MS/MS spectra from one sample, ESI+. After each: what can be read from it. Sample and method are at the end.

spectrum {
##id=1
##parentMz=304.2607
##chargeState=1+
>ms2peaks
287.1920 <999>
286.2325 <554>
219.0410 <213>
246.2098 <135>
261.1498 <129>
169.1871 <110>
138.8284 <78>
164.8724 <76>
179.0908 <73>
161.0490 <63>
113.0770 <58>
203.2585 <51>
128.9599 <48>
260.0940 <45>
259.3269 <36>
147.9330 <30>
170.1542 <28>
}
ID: Ion formula probably C18H35NNaO+. This ion alone may not settle the call. Much of the strong signal is not assigned to this ion. It comes off at 36.4 min.

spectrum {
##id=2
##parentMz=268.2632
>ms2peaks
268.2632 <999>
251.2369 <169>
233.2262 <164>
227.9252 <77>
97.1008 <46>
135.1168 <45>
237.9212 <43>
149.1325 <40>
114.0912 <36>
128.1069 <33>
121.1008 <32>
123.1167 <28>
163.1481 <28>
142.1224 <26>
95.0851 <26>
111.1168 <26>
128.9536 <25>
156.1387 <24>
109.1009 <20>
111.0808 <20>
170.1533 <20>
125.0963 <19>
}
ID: Tentatively the lipid FA 17:1 amide (C17H33NO, [M+H]+). (p = 0.54). It comes off at 36.4 min.
Fragment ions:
  95.0851 = C7H11+ (loss of C10H23NO)
  97.1008 = C7H13+ (loss of C10H21NO)
  109.1009 = C8H13+ (loss of C9H21NO)
  111.0808 = C7H11O+ (loss of C10H23N)
  111.1168 = C8H15+ (loss of C9H19NO)
  114.0912 = C6H12NO+ (loss of C11H22)
  121.1008 = C9H13+ (loss of C8H21NO)
  123.1167 = C9H15+ (loss of C8H19NO)
  125.0963 = C8H13O+ (loss of C9H21N)
  128.1069 = C7H14NO+ (loss of C10H20)
  135.1168 = C10H15+ (loss of C7H19NO)
  142.1224 = C8H16NO+ (loss of C9H18)
  156.1387 = C9H18NO+ (loss of C8H16)
  170.1533 = C10H20NO+ (loss of C7H14)
  233.2262 = C17H29+ (loss of H2O + NH3)
  251.2369 = C17H31O+ (loss of NH3)
  268.2632 = precursor

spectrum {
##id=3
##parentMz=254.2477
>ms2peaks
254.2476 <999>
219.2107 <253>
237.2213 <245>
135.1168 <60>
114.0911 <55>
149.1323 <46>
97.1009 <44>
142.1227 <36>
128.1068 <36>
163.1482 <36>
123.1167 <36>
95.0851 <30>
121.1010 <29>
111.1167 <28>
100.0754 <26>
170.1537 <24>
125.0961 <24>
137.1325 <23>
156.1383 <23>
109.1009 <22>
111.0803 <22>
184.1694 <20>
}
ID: Tentatively the lipid FA 16:1 amide (C16H31NO, [M+H]+). (p = 0.55). It comes off at 36.5 min.
Fragment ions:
  95.0851 = C7H11+ (loss of C9H21NO)
  97.1009 = C7H13+ (loss of C9H19NO)
  100.0754 = C5H10NO+ (loss of C11H22)
  109.1009 = C8H13+ (loss of C8H19NO)
  111.0803 = C7H11O+ (loss of C9H21N)
  111.1167 = C8H15+ (loss of C8H17NO)
  114.0911 = C6H12NO+ (loss of C10H20)
  121.1010 = C9H13+ (loss of C7H19NO)
  123.1167 = C9H15+ (loss of C7H17NO)
  125.0961 = C8H13O+ (loss of C8H19N)
  128.1068 = C7H14NO+ (loss of C9H18)
  135.1168 = C10H15+ (loss of C6H17NO)
  137.1325 = C10H17+ (loss of C6H15NO)
  142.1227 = C8H16NO+ (loss of C8H16)
  156.1383 = C9H18NO+ (loss of C7H14)
  170.1537 = C10H20NO+ (loss of C6H12)
  184.1694 = C11H22NO+ (loss of C5H10)
  219.2107 = C16H27+ (loss of H2O + NH3)
  237.2213 = C16H29O+ (loss of NH3)
  254.2476 = precursor

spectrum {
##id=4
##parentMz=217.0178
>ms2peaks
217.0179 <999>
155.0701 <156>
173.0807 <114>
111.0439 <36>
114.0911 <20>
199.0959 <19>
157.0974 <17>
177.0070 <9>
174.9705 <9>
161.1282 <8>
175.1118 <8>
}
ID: Small ions: 111.0439 C6H7O2+. It comes off at 36.7 min.

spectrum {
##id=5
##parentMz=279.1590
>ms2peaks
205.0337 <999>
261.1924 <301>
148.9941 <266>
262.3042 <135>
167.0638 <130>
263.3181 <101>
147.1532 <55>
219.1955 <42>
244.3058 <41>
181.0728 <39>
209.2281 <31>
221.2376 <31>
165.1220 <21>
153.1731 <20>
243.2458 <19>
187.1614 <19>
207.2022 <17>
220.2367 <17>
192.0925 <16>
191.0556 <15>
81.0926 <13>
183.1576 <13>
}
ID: Ion formula C16H23O4+; adduct and structure open. This scan alone may not settle the call. Much of the strong signal is not assigned to this ion. It comes off at 36.7 min.

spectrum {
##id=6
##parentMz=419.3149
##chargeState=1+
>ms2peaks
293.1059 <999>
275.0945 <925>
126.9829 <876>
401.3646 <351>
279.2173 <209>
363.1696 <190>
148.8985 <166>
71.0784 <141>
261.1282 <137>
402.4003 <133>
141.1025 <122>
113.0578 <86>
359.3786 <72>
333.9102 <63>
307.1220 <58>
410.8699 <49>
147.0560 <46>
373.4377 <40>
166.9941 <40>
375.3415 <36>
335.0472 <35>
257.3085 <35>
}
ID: Ion formula probably C26H43O4+. Much of the strong signal is not assigned to this ion. It comes off at 36.8 min.

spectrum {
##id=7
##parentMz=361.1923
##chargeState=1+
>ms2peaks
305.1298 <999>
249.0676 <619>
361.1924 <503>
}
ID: Ion formula probably C21H30O3P+. Likely class: Benzene and substituted derivatives. (p = 0.63). It comes off at 36.9 min.
Ranked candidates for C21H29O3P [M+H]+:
  CC(C)(C)c1ccc(OP(C)(=O)Oc2ccc(C(C)(C)C)cc2)cc1 (19%)
  CC(C)(C)c1ccccc1OP(C)(=O)Oc1ccccc1C(C)(C)C (in silico) (3%)
  something else (78%)
Fragment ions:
  249.0676 = C13H14O3P+ (loss of C8H16)
  305.1298 = C17H22O3P+ (loss of C4H8)
  361.1924 = precursor

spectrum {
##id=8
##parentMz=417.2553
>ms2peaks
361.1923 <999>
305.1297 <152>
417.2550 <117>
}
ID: Likely formula C25H37O3P ([M+H]+, ion C25H38O3P+). This scan alone may not settle the call. (p = 0.82). It comes off at 36.9 min.
Ranked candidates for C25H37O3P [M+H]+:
  CC(C)(C)c1ccc(OP(C)(=O)Oc2ccc(C(C)(C)C)cc2C(C)(C)C)cc1 (in silico) (6%)
  Cc1ccc(OP(O)Oc2ccc(C(C)(C)C)cc2C(C)(C)C)c(C(C)(C)C)c1 (4%)
  Cc1cc(C(C)(C)C)ccc1OP(O)Oc1ccc(C(C)(C)C)cc1C(C)(C)C (3%)
  something else (87%)
Fragment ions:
  305.1297 = C17H22O3P+ (loss of C8H16)
  361.1923 = C21H30O3P+ (loss of C4H8)
  417.2550 = precursor

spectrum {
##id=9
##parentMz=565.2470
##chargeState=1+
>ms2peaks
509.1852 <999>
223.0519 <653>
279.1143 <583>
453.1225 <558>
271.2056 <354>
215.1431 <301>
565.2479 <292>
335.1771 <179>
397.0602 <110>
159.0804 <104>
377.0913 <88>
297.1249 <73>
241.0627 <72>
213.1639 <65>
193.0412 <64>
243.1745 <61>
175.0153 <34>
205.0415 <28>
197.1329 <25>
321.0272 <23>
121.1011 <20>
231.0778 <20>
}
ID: Ion formula probably C29H43O7P2+. (p = 0.58). It comes off at 37.0 min.
Fragment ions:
  159.0804 = C11H11O+
  213.1639 = C16H21+
  215.1431 = C15H19O+
  223.0519 = C11H12O3P+
  241.0627 = C11H14O4P+
  243.1745 = C17H23O+
  271.2056 = C19H27O+
  279.1143 = C15H20O3P+
  297.1249 = C15H22O4P+
  335.1771 = C19H28O3P+
  377.0913 = C15H23O7P2+ (loss of C14H20)
  397.0602 = C17H19O7P2+ (loss of C12H24)
  453.1225 = C21H27O7P2+ (loss of C8H16)
  509.1852 = C25H35O7P2+ (loss of C4H8)
  565.2479 = precursor

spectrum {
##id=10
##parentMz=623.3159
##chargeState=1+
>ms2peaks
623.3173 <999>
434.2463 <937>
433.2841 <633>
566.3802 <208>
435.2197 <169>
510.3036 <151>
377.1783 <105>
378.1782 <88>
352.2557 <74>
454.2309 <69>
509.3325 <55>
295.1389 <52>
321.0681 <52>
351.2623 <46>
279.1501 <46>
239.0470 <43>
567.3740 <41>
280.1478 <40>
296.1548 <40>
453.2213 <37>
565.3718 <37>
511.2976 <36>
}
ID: Ion formula probably C33H51O7P2+. What was isolated is the M+2 isotope of that ion. (p = 0.73). It comes off at 37.0 min.

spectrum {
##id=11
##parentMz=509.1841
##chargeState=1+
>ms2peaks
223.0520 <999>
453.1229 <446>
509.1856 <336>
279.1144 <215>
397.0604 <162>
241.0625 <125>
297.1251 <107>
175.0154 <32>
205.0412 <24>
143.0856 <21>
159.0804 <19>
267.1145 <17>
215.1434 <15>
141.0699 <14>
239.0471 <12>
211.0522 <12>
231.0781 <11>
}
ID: Reads as metal adduct ion. (p = 0.66). It comes off at 37.0 min.

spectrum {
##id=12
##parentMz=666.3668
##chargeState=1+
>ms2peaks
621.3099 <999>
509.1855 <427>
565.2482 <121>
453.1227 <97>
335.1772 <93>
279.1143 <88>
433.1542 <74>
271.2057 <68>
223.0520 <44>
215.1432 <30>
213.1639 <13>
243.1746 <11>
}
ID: Formula candidates: C29H57NNaO14+ 0.08. Neutral losses: C2H7N to 621.3099. It comes off at 37.1 min.

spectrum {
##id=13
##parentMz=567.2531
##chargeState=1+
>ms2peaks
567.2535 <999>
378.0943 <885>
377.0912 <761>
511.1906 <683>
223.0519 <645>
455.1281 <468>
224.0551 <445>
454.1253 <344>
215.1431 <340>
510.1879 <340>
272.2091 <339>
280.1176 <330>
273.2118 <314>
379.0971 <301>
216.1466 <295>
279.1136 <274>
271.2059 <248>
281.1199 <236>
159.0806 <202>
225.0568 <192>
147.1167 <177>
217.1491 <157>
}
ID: Neutral losses: C4H8 to 511.1906. Small ions: 147.1167 C11H15+. It comes off at 37.2 min.

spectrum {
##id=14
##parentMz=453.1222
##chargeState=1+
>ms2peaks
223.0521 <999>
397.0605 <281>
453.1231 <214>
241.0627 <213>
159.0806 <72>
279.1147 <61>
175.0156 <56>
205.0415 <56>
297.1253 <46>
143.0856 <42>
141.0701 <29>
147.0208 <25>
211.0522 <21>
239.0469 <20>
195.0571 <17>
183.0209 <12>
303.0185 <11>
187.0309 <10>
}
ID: Formula candidates: C21H27O7P2+ 0.28. Neutral losses: C4H8 to 397.0605. It comes off at 37.2 min.

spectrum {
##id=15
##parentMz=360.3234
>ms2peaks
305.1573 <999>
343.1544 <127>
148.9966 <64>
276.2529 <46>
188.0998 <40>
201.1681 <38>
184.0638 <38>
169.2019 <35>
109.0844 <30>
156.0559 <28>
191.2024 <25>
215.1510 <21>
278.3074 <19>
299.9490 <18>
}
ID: Ion formula C22H43NNaO+; adduct and structure open. This ion alone may not settle the call. It comes off at 37.4 min.

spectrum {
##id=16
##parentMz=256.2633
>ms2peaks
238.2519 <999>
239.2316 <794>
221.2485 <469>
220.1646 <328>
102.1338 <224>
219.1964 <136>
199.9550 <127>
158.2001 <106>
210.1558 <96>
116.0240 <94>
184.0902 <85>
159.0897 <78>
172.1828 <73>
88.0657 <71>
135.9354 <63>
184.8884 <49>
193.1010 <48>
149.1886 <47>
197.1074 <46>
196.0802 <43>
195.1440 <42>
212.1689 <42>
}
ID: Ion formula probably C16H34NO+. Much of the strong signal is not assigned to this ion. It comes off at 37.5 min.

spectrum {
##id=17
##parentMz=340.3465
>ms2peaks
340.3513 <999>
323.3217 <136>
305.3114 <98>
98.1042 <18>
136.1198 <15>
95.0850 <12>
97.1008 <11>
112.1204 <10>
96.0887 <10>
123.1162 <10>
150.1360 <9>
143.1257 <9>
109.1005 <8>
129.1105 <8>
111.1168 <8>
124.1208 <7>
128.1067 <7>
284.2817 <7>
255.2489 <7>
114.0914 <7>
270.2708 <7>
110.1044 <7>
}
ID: Small ions: 128.1067 C7H14NO+, 123.1162 C9H15+, 114.0914 C6H12NO+, 111.1168 C8H15+, 109.1005 C8H13+, 97.1008 C7H13+, 95.0850 C7H11+. It comes off at 37.6 min.

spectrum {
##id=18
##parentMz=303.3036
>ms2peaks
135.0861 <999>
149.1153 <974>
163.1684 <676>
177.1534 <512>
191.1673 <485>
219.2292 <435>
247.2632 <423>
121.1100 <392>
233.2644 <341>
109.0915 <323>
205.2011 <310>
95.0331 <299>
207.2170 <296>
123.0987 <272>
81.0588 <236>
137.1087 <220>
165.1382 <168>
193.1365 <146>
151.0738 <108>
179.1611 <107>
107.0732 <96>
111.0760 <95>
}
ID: Ion formula probably C22H39+. This scan alone may not settle the call. Much of the strong signal is not assigned to this ion. It comes off at 37.6 min.

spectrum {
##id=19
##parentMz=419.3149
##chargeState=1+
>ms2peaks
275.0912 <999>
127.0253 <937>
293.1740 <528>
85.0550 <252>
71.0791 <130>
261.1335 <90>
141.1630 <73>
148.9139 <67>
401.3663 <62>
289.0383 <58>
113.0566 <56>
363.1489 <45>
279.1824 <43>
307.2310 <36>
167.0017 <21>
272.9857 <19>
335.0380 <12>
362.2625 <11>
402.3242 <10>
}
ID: Ion formula probably C26H43O4+. This scan alone may not settle the call. Much of the strong signal is not assigned to this ion. It comes off at 37.7 min.

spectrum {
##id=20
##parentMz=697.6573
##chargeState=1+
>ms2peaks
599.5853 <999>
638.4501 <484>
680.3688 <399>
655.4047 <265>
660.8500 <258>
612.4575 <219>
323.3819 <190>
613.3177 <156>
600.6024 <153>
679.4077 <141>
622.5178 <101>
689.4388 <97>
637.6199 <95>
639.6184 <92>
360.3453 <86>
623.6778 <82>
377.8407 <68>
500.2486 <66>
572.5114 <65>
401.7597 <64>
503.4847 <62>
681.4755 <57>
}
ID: Ion formula C44H86N2NaO2+; adduct and structure open. This ion alone may not settle the call. Much of the strong signal is not assigned to this ion. It comes off at 37.8 min.

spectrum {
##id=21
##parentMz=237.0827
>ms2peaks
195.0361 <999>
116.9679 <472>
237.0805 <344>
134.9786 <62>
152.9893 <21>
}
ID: Likely calcium adduct ion: CaC8H21O3S+. (p = 0.93). It comes off at 37.8 min.

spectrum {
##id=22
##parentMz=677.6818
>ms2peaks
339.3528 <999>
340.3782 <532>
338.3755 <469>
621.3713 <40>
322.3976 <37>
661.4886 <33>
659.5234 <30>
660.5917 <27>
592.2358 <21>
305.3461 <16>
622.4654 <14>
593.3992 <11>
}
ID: Ion formula probably C44H87N2O2+. What was isolated is the M+2 isotope of that ion. It comes off at 37.8 min.

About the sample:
Species: Homo sapiens
MS platform: LTQ Orbitrap Velos
Preparation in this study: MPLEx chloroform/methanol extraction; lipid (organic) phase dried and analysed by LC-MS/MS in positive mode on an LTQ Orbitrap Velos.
Method: lipidomics, positive mode
Time: 12 hours
Treatment: MERS-CoV expressing RFP infection
Material: Calu-3 2B4 cells
Title: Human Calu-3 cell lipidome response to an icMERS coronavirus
